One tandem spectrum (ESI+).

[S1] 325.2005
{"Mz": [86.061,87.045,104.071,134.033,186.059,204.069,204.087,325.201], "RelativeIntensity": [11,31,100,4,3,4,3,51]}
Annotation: Tentatively N1,N12-Diacetylspermine, CC(=O)NCCCNCCCCNCCCNC(C)=O (C14H30N4O2, [M+K]+). This ion alone may not settle the call. Confidence 0.64. RT = 0.3 min

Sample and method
Organism: Mus musculus
Acquired on: Q Exactive
Study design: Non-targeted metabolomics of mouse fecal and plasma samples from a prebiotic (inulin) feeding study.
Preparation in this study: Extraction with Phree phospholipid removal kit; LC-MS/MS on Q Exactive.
Sample: extract: Phree phospholipid removal kit; treatment: inulin prebiotic; material: feces
Dataset: Plasma and Fecal Samples
